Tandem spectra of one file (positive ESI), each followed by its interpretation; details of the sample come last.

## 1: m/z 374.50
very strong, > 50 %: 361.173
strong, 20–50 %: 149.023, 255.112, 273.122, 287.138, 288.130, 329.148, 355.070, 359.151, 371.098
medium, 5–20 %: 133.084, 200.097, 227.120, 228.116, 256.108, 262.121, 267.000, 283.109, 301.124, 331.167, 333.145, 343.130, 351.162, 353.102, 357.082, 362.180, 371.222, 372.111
Likely siloxane background ion. A better scan would help confirm this. (p = 0.93). Eluted at 9.3 min.

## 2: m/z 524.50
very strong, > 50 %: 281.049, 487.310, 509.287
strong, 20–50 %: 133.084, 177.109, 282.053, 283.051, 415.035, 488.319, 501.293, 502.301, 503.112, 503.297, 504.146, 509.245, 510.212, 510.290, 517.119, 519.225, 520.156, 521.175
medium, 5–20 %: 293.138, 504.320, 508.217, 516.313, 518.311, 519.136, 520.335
Likely siloxane background ion. A better scan would help confirm this. (p = 0.93). Eluted at 9.3 min.

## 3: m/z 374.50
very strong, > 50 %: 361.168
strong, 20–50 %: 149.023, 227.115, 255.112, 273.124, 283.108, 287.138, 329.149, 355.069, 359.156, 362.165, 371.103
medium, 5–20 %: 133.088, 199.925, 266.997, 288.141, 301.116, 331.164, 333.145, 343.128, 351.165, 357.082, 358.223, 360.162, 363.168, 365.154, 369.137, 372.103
Likely siloxane background ion. A better scan would help confirm this. (p = 0.93). Eluted at 9.3 min.

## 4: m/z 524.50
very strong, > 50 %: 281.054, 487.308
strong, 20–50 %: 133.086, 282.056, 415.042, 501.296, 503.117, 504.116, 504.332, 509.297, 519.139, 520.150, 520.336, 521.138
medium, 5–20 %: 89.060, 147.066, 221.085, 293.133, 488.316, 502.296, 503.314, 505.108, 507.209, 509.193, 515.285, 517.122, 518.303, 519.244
Likely siloxane background ion. A better scan would help confirm this. (p = 0.93). Eluted at 9.3 min.

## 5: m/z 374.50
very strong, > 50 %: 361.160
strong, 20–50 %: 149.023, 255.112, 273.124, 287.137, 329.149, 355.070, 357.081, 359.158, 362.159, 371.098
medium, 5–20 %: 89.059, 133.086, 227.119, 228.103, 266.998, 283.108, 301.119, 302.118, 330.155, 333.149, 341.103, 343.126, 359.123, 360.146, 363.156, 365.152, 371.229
Likely siloxane background ion. A better scan would help confirm this. (p = 0.93). Eluted at 9.3 min.

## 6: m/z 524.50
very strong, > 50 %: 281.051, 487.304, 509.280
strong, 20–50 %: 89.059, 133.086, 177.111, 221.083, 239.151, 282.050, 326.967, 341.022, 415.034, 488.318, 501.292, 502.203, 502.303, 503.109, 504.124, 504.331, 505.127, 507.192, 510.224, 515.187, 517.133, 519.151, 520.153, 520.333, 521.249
Likely siloxane background ion. A better scan would help confirm this. (p = 0.93). Eluted at 9.3 min.

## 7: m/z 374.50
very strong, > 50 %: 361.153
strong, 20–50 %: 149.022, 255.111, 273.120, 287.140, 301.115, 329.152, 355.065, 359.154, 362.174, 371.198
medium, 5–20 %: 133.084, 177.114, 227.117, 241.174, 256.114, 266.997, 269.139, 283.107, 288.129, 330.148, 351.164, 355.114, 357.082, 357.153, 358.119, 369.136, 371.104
Likely siloxane background ion. A better scan would help confirm this. (p = 0.93). Eluted at 9.3 min.

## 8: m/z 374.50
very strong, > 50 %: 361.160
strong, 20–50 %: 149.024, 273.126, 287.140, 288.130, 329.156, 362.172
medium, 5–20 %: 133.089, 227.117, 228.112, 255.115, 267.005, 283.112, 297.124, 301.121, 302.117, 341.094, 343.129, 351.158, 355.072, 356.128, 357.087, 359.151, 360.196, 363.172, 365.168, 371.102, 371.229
Likely siloxane background ion. A better scan would help confirm this. (p = 0.93). Eluted at 9.4 min.

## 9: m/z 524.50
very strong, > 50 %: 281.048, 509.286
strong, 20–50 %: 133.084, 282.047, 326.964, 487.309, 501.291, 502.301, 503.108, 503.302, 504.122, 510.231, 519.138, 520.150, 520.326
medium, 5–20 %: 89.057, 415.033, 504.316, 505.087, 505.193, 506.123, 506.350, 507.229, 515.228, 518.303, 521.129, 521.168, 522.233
Likely siloxane background ion. A better scan would help confirm this. (p = 0.93). Eluted at 9.4 min.

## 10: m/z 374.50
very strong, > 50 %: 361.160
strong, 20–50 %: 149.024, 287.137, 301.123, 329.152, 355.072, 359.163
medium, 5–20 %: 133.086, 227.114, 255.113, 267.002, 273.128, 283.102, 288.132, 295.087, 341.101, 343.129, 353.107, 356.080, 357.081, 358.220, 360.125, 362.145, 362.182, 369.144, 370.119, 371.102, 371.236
Likely siloxane background ion. A better scan would help confirm this. (p = 0.93). Eluted at 9.4 min.

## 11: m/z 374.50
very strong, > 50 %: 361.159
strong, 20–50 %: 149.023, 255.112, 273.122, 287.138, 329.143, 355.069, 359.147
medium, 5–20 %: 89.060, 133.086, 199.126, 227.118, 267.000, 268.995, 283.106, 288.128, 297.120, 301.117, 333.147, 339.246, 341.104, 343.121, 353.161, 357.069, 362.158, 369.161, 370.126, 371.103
Likely siloxane background ion. A better scan would help confirm this. (p = 0.93). Eluted at 9.4 min.

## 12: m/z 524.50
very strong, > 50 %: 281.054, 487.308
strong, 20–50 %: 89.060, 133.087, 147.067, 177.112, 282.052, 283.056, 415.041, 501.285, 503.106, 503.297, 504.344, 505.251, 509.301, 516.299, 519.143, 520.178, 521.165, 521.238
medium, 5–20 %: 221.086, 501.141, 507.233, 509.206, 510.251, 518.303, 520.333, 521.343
Likely siloxane background ion. A better scan would help confirm this. (p = 0.93). Eluted at 9.4 min.

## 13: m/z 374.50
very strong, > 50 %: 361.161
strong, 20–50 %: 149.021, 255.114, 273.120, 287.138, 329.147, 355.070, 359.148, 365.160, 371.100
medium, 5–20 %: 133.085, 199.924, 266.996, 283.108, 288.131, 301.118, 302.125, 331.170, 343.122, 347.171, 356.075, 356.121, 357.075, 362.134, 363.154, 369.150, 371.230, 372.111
Likely siloxane background ion. A better scan would help confirm this. (p = 0.93). Eluted at 9.4 min.

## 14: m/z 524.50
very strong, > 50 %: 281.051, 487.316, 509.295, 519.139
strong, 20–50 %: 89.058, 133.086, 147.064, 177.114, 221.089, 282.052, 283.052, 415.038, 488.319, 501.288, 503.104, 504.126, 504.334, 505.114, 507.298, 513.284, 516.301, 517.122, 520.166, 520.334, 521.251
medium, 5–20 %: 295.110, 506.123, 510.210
Likely siloxane background ion. A better scan would help confirm this. (p = 0.93). Eluted at 9.4 min.

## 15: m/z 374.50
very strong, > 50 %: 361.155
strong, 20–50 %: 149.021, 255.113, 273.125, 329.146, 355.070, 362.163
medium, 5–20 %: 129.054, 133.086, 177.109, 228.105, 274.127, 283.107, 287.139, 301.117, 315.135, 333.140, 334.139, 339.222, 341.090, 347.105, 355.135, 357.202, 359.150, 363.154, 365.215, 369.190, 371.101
Likely siloxane background ion. A better scan would help confirm this. (p = 0.93). Eluted at 9.4 min.

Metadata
Source: Homo sapiens
Mass spectrometer: TripleTOF 5600+
Material: serum
Method: SWATH positive mode
Clinical group: NASH with hepatocellular carcinoma
Title: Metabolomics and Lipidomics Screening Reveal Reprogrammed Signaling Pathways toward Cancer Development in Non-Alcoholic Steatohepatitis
